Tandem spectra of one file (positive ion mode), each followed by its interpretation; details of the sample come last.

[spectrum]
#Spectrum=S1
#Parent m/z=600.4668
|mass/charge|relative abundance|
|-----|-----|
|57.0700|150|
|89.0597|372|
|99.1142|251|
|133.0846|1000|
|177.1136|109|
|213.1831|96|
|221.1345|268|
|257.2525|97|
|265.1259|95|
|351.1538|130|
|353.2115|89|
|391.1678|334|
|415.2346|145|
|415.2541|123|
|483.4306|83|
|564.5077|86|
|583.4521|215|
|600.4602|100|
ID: Ion formula C30H66NO10+; adduct and structure open. RT = 474 s

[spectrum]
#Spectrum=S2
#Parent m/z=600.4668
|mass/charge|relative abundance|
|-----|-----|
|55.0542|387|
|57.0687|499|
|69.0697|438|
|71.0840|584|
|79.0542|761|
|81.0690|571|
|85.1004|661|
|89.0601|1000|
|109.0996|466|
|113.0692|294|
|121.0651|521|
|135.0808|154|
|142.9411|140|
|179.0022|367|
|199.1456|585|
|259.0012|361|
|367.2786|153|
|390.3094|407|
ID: [M+NH4]+ of C30H62O10; probably Polidocanol, CCCCCCCCCCCCOCCOCCOCCOCCOCCOCCOCCOCCOCCO or a near isomer. Estimated probability 0.87. RT = 474 s.
Peak formulas, by exact mass: m/z 55.0542 C4H7+; m/z 69.0697 C5H9+; m/z 79.0542 C6H7+; m/z 81.0690 C6H9+; m/z 85.1004 C6H13+; m/z 89.0601 C4H9O2+; m/z 121.0651 C8H9O+; m/z 135.0808 C9H11O+
Candidates for C30H62O10 [M+NH4]+, with the chance of each: 87% Polidocanol, CCCCCCCCCCCCOCCOCCOCCOCCOCCOCCOCCOCCOCCO; 13% something else

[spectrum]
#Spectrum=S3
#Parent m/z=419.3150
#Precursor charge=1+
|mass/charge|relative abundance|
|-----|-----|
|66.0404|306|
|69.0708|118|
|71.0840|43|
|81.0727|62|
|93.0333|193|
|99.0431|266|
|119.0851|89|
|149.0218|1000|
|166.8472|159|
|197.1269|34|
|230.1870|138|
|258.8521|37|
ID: Ion C26H43O4+, likely [M+H]+ of C26H42O4; structure open. Some main peaks are unassigned, so the spectrum may be mixed. RT = 474 s

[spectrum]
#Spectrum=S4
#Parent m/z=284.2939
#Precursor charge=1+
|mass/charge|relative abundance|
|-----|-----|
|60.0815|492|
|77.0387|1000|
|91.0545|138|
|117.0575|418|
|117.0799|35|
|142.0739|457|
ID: Ion formula probably C18H38NO+. RT = 475 s

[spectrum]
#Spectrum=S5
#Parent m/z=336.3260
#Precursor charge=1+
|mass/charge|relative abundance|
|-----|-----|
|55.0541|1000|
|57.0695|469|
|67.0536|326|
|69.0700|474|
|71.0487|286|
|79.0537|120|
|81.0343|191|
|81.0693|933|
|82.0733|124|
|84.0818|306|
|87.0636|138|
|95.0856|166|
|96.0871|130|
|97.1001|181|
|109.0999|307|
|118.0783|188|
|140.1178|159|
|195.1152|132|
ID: Ion formula probably C22H42NO+. Estimated probability 0.89. RT = 475 s.
Peak formulas, by exact mass: m/z 55.0541 C4H7+; m/z 57.0695 C4H9+; m/z 67.0536 C5H7+; m/z 69.0700 C5H9+; m/z 71.0487 C4H7O+; m/z 79.0537 C6H7+; m/z 81.0343 C5H5O+; m/z 81.0693 C6H9+; m/z 95.0856 C7H11+; m/z 118.0783 C9H10+•

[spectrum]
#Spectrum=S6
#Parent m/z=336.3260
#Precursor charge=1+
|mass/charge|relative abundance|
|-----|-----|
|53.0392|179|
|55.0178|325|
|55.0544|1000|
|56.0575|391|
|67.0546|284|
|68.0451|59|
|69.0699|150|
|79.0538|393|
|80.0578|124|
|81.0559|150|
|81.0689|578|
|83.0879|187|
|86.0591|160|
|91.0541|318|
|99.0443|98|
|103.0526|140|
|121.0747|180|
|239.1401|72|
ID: A weak lead: FA 22:2 amide, C22H41NO, [M+H]+. Estimated probability 0.58. RT = 475 s.
Peak formulas, by exact mass: m/z 53.0392 C4H5+; m/z 55.0178 C3H3O+; m/z 55.0544 C4H7+; m/z 67.0546 C5H7+; m/z 69.0699 C5H9+; m/z 79.0538 C6H7+; m/z 81.0689 C6H9+; m/z 86.0591 C4H8NO+; m/z 91.0541 C7H7+

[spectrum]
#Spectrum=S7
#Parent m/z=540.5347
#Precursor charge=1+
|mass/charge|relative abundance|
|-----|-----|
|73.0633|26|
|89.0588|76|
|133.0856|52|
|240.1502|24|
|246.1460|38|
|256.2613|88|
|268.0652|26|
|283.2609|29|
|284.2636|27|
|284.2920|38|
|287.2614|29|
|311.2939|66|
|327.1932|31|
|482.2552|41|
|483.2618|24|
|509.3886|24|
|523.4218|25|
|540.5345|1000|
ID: Ion formula probably C34H70NO3+. RT = 476 s

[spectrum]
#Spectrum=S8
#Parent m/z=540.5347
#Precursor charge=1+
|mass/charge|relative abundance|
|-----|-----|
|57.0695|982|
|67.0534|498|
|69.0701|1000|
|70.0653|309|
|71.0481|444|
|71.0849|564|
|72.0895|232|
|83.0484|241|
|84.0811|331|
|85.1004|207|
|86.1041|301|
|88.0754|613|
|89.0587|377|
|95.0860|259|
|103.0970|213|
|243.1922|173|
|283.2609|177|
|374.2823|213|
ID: Ion formula probably C34H70NO3+. Estimated probability 0.57. RT = 476 s.
Peak formulas, by exact mass: m/z 57.0695 C4H9+; m/z 67.0534 C5H7+; m/z 69.0701 C5H9+; m/z 71.0481 C4H7O+; m/z 71.0849 C5H11+; m/z 83.0484 C5H7O+; m/z 85.1004 C6H13+; m/z 95.0860 C7H11+

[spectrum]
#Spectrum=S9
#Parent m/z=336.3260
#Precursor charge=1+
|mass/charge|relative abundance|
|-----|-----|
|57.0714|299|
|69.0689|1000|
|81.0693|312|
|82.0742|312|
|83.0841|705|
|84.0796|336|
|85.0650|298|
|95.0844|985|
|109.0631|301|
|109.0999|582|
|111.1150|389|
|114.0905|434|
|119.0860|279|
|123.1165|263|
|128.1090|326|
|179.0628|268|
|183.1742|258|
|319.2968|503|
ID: A weak lead: FA 22:2 amide, C22H41NO, [M+H]+. RT = 476 s

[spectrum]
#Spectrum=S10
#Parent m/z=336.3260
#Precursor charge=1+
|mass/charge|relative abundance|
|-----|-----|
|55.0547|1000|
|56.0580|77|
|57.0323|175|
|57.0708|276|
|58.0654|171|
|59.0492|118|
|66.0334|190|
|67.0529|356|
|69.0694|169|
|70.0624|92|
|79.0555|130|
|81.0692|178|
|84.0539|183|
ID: A weak lead: FA 22:2 amide, C22H41NO, [M+H]+. Estimated probability 0.58. RT = 476 s.
Peak formulas, by exact mass: m/z 55.0547 C4H7+; m/z 57.0708 C4H9+; m/z 58.0654 C3H8N+; m/z 59.0492 C3H7O+; m/z 66.0334 C4H4N+; m/z 69.0694 C5H9+; m/z 81.0692 C6H9+

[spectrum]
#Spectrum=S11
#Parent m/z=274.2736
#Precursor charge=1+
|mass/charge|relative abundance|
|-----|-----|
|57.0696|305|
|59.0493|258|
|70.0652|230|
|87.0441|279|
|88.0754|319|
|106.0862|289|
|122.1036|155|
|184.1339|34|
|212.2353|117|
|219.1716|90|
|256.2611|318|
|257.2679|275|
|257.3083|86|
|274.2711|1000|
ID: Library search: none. No confident formula. Fragments with one fitting formula: 106.0862 C4H12NO2+, 88.0754 C4H10NO+, 70.0652 C4H8N+, 59.0493 C3H7O+, 57.0696 C4H9+. RT = 478 s

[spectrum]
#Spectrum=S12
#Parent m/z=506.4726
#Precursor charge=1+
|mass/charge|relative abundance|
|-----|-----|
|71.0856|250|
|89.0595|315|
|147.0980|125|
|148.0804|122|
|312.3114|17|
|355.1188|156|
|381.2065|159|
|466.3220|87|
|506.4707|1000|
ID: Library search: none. No confident formula. Fragments with one fitting formula: 89.0595 C4H9O2+, 71.0856 C5H11+. RT = 478 s

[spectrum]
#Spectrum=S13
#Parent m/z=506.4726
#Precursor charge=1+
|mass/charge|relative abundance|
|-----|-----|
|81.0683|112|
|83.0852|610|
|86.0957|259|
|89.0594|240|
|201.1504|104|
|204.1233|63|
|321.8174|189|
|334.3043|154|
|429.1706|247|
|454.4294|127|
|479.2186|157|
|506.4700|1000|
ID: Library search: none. No confident formula. Fragments with one fitting formula: 89.0594 C4H9O2+, 86.0957 C5H12N+, 83.0852 C6H11+. RT = 478 s

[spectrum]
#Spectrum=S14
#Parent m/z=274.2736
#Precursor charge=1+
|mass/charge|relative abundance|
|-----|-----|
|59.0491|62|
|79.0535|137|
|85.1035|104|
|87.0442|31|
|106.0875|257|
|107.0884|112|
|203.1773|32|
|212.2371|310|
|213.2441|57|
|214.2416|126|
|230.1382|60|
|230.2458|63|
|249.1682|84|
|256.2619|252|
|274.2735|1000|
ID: Ion C16H36NO2+, likely [M+H]+ of C16H35NO2; structure open. Estimated probability 0.81. RT = 479 s.
Peak formulas, by exact mass: m/z 59.0491 C3H7O+; m/z 79.0535 C6H7+; m/z 87.0442 C4H7O2+; m/z 212.2371 C14H30N+ (C2H6O2 lost); m/z 256.2619 C16H34NO+ (H2O lost); m/z 274.2735 precursor
Candidates for C16H35NO2 [M+H]+, with the chance of each: 44% Lauryldiethanolamine, CCCCCCCCCCCCN(CCO)CCO; 5% 3-(tridecylamino)propane-1,2-diol, CCCCCCCCCCCCCNCC(O)CO; 51% something else

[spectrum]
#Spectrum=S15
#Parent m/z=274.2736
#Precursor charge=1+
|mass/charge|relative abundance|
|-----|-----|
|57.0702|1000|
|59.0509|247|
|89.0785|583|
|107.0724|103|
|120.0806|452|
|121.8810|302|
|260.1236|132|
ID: Ion formula C16H36NO2+; adduct and structure open. RT = 479 s

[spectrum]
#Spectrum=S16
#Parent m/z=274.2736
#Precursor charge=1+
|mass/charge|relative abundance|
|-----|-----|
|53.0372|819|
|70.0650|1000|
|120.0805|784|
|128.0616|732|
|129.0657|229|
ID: Ion formula C16H36NO2+; adduct and structure open. A better scan would help confirm this. RT = 479 s

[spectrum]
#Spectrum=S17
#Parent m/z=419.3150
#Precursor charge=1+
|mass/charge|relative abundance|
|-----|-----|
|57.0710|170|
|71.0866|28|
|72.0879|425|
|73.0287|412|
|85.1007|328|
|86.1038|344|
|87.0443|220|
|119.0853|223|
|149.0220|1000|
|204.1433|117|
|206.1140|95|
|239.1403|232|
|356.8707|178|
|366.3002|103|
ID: Ion C26H43O4+, likely [M+H]+ of C26H42O4; structure open. RT = 481 s

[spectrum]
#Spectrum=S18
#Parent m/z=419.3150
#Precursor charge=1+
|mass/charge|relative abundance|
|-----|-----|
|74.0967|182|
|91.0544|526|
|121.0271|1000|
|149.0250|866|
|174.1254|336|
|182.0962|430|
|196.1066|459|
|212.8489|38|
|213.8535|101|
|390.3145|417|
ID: Ion formula probably C26H43O4+. RT = 481 s

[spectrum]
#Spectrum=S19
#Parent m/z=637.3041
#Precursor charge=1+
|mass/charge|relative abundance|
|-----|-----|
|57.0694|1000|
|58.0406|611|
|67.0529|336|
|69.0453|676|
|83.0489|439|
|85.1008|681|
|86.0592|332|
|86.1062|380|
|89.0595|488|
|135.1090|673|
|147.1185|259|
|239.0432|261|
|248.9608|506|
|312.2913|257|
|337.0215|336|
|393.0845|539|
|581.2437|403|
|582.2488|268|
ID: Ion formula probably C23H46N6NaO13+. A better scan would help confirm this. Estimated probability 0.70. RT = 482 s.
Peak formulas, by exact mass: m/z 57.0694 C4H9+; m/z 69.0453 C3H5N2+; m/z 83.0489 C5H7O+; m/z 85.1008 C6H13+; m/z 86.0592 C4H8NO+; m/z 89.0595 C4H9O2+; m/z 248.9608 C3H2N2NaO10+

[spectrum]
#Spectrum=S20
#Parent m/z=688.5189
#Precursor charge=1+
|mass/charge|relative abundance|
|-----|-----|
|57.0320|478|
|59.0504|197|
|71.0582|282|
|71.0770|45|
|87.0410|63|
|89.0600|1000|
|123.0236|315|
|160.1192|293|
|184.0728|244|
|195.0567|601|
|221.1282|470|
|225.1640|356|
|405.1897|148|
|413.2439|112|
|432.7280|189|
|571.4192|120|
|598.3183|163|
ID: Ion formula C34H74NO12+; adduct and structure open. A better scan would help confirm this. RT = 483 s

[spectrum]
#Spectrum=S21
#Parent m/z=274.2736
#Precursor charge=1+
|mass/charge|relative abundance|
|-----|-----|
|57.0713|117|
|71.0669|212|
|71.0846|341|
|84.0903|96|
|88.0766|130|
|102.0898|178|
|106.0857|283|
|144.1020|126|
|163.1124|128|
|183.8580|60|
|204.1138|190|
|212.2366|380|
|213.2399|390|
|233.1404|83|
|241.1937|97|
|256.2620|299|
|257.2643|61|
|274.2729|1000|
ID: Ion formula C16H36NO2+; adduct and structure open. RT = 483 s

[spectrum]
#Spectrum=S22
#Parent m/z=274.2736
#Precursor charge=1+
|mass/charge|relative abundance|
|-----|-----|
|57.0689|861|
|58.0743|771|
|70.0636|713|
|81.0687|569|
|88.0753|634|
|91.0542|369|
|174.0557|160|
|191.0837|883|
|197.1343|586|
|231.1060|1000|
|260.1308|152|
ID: Ion C16H36NO2+, likely [M+H]+ of C16H35NO2; structure open. Some main peaks are unassigned, so the spectrum may be mixed. RT = 484 s

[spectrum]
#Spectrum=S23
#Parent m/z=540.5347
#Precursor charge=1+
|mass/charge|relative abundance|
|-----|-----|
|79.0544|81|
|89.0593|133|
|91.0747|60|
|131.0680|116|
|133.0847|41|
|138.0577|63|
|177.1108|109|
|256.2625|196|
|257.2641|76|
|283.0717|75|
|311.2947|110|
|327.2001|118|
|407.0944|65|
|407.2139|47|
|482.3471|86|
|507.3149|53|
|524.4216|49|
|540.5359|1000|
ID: Ion formula C34H70NO3+; adduct and structure open. RT = 486 s

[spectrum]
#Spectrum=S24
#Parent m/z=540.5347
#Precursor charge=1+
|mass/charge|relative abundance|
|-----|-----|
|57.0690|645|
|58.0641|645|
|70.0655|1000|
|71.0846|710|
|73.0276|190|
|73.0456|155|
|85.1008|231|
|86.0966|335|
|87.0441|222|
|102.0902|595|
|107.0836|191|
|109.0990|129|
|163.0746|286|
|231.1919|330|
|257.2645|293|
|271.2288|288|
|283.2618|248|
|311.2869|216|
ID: Ion formula probably C34H70NO3+. Estimated probability 0.84. RT = 486 s.
Peak formulas, by exact mass: m/z 57.0690 C4H9+; m/z 58.0641 C3H8N+; m/z 70.0655 C4H8N+; m/z 71.0846 C5H11+; m/z 73.0276 C3H5O2+; m/z 85.1008 C6H13+; m/z 86.0966 C5H12N+; m/z 87.0441 C4H7O2+; m/z 283.2618 C18H35O2+

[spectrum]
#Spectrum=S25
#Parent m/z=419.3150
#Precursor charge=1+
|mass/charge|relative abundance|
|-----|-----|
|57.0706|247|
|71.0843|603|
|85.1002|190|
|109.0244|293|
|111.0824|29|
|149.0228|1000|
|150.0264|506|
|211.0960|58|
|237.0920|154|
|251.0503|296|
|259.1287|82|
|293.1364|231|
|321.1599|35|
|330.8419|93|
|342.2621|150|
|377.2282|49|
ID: Ion formula C26H43O4+; adduct and structure open. A better scan would help confirm this. RT = 486 s

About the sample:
MS platform: 6545 Q-TOF LC/MS
Run type: blank
Method: Agilent 6545 Q-TOF LC/MS
Data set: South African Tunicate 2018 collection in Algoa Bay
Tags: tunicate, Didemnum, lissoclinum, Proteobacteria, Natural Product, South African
